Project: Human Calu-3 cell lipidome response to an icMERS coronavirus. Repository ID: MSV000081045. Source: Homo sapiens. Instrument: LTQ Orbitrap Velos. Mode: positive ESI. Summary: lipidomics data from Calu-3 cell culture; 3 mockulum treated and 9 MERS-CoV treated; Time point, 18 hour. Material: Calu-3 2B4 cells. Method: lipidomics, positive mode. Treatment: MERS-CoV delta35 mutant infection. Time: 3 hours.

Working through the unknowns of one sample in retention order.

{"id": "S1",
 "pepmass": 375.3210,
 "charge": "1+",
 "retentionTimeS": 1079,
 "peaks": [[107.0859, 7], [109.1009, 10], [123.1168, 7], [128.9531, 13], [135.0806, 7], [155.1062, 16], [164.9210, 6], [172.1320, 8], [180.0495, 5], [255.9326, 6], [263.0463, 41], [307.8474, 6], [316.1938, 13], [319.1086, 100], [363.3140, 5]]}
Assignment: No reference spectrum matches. No formula scored well. Low-mass fragments fit 155.1062 C9H15O2+, 135.0806 C9H11O+, 123.1168 C9H15+, 109.1009 C8H13+, 107.0859 C8H11+.

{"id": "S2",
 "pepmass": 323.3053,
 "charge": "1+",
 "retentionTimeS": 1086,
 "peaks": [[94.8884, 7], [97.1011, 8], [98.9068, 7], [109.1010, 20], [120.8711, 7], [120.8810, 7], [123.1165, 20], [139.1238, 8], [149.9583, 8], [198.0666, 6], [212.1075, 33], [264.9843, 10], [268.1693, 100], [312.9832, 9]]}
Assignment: Best ion formula, uncertain: C20H39N2O+. This scan alone may not settle the call.

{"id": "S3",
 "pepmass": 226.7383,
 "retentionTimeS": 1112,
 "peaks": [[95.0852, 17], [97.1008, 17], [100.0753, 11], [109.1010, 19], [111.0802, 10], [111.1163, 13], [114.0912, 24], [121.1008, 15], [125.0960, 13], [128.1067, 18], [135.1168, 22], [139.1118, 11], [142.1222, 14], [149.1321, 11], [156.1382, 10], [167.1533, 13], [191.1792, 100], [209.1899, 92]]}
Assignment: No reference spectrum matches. No formula scored well.

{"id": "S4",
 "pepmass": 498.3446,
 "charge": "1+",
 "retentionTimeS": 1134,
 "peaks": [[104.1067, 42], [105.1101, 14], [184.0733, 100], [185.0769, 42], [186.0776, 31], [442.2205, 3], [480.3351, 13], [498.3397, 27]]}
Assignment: Best ion formula, uncertain: C24H51NO7P+. The selected precursor is its M+2 isotope peak. (p = 0.76)

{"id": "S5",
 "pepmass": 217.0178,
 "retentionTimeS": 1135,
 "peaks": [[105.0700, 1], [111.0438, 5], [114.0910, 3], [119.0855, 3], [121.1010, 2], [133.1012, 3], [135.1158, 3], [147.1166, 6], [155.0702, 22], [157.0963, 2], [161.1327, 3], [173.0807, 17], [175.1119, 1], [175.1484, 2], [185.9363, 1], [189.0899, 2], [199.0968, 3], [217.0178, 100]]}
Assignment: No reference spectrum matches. No formula scored well. Low-mass fragments fit 111.0438 C6H7O2+.

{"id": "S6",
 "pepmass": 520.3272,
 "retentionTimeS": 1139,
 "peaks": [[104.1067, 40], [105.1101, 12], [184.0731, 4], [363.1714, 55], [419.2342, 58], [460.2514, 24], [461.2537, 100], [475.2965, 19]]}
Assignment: Best ion formula, uncertain: C24H50NNaO7P+. The selected precursor is its M+2 isotope peak.

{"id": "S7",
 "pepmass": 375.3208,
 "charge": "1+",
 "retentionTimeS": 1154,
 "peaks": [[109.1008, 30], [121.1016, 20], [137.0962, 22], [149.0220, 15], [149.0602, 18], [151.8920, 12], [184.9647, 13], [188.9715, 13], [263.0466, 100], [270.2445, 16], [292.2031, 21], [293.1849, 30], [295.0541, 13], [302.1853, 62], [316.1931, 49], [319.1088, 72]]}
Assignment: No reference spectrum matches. No formula scored well. Low-mass fragments fit 137.0962 C9H13O+, 109.1008 C8H13+.

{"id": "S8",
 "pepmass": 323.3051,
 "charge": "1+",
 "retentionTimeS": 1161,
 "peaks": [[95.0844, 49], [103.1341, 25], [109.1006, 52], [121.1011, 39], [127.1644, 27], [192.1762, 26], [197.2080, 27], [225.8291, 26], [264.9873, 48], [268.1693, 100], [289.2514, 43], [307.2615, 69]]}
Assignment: Composition C20H39N2O+; not identified further. This scan alone may not settle the call. Some main peaks are unassigned, so the spectrum may be mixed.

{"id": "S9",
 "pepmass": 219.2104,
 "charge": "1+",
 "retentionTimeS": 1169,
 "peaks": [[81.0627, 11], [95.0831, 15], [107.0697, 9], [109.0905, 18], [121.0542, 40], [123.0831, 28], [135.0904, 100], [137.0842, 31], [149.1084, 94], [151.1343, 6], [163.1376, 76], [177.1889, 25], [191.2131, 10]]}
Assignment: Composition C16H27+; not identified further. This scan alone may not settle the call. Some main peaks are unassigned, so the spectrum may be mixed.

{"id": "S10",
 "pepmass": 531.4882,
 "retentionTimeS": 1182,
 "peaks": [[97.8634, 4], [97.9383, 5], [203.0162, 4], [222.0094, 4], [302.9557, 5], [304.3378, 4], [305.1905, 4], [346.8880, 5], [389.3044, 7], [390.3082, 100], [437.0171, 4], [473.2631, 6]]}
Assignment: Best ion formula, uncertain: C34H63N2O2+. This scan alone may not settle the call. Some main peaks are unassigned, so the spectrum may be mixed.

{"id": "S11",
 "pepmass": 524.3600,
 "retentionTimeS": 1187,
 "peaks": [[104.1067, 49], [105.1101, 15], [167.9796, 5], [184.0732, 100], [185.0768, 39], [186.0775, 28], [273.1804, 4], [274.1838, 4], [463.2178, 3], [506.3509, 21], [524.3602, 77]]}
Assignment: Best ion formula, uncertain: C26H53NO7P+. Likely class: Glycerophospholipids. The selected precursor is its M+2 isotope peak. (p = 0.87)

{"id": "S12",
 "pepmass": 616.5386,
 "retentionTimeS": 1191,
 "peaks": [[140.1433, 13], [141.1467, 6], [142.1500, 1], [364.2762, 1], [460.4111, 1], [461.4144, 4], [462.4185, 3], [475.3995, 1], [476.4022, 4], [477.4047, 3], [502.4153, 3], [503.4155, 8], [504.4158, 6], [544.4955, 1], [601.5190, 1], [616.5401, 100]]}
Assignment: Reads as inorganic or metal-containing ion. This scan alone may not settle the call. (p = 0.73)

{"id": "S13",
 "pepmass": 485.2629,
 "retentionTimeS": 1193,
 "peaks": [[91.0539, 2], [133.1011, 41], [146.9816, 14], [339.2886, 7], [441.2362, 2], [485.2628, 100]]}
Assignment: Best ion formula, uncertain: C23H43NaO7P+. This ion alone may not settle the call. (p = 0.69).
Peaks: 91.0539 C7H7+; 133.1011 C10H13+; 146.9816 C2H5NaO4P+; 339.2886 C21H39O3+; 441.2362 C21H39NaO6P+ (C2H4O lost); 485.2628 C23H43NaO7P+ (precursor)

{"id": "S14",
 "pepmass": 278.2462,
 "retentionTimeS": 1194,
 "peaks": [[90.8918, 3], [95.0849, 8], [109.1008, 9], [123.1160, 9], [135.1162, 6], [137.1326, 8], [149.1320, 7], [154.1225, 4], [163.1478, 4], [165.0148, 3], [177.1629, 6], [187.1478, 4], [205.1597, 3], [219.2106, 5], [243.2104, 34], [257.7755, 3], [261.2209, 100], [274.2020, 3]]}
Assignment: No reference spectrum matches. Tentative formulas, best first: C18H32NO+ 0.68. If right, neutral C18H31NO, [M+H]+. Assuming C18H32NO+: main product ions: 261.2209 C18H29O+, 243.2104 C18H27+, 219.2106 C16H27+, 177.1629 C13H21+, 163.1478 C12H19+, 154.1225 C9H16NO+, 149.1320 C11H17+, 137.1326 C10H17+, 135.1162 C10H15+, 123.1160 C9H15+, 109.1008 C8H13+, 95.0849 C7H11+. Mass differences fit NH3 to 261.2209, H2O + NH3 to 243.2104.

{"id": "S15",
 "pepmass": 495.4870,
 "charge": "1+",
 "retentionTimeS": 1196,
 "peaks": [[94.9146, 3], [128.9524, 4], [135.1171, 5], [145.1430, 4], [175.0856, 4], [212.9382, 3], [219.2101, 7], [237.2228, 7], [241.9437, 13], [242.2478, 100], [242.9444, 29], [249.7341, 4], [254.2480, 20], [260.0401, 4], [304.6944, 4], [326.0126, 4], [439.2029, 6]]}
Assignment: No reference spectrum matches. Tentative formulas, best first: C31H63N2O2+ 0.42.

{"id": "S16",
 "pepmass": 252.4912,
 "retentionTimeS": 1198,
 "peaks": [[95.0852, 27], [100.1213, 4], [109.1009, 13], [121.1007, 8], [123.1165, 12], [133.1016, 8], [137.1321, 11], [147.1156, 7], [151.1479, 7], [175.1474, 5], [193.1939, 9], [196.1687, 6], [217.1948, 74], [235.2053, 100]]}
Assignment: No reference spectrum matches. No formula scored well.

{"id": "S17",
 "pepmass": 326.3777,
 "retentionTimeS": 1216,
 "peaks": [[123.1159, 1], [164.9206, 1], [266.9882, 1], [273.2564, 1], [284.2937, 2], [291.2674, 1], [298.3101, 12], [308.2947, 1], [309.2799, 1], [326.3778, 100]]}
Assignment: Best ion formula, uncertain: C22H48N+. This scan alone may not settle the call.

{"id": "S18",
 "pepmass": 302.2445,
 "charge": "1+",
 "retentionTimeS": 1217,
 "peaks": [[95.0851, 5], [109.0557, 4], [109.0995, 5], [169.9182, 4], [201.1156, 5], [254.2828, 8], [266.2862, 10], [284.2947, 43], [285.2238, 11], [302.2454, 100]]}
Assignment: Composition C18H33NNaO+; not identified further. This ion alone may not settle the call.

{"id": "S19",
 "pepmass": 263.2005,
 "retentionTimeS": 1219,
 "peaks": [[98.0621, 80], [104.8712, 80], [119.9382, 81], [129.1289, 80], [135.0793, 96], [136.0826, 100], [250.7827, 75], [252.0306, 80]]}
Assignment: Best ion formula, uncertain: C17H27O2+. This scan alone may not settle the call.

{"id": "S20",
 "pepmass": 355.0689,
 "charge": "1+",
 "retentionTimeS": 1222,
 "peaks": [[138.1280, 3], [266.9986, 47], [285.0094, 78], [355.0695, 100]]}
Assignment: Reads as siloxane background ion. (p = 0.95)

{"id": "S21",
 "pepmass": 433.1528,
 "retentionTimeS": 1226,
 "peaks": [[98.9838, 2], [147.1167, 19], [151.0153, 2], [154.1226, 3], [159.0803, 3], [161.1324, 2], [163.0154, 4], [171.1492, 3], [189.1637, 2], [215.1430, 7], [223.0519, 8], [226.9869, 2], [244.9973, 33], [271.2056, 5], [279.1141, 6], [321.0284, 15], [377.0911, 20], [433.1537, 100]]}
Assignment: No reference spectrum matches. Tentative formulas, best first: C24H27NaO4P+ 0.19. Mass differences fit C4H8 to 377.0911. Low-mass fragments fit 171.1492 C9H19N2O+, 161.1324 C12H17+, 154.1226 C9H16NO+, 147.1167 C11H15+.

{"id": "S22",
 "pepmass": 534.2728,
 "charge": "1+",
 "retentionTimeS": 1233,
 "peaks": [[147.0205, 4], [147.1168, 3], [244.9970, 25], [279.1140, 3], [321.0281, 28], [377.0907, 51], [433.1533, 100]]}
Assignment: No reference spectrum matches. Tentative formulas, best first: C25H46NO7P2+ 0.50. If right, neutral C25H45NO7P2, [M+H]+. Assuming C25H46NO7P2+: main product ions: 433.1533 C19H31O7P2+, 377.0907 C15H23O7P2+, 321.0281 C11H15O7P2+, 244.9970 C5H11O7P2+, 147.0205 C5H8O3P+.

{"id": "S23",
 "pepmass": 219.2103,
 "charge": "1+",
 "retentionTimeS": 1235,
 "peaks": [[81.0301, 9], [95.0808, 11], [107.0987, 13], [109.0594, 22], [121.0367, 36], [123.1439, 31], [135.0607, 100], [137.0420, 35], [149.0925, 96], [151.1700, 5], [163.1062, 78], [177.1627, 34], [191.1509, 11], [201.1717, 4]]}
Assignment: Composition C16H27+; not identified further. This scan alone may not settle the call. Some main peaks are unassigned, so the spectrum may be mixed.

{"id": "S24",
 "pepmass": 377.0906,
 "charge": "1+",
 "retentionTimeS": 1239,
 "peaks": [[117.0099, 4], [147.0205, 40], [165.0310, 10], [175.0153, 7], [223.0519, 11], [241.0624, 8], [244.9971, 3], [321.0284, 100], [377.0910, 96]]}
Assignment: Reads as metal adduct ion. (p = 0.66)

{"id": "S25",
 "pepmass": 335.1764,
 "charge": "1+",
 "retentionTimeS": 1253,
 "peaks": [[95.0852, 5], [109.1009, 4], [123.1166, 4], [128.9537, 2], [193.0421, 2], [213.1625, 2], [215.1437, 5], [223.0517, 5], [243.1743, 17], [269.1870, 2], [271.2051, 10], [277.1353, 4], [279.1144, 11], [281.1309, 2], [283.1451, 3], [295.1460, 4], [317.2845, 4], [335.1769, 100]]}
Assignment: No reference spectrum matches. Tentative formulas, best first: C20H28ClO2+ 0.30. Mass differences fit C4H8 to 279.1144. Low-mass fragments fit 123.1166 C9H15+, 109.1009 C8H13+, 95.0852 C7H11+.
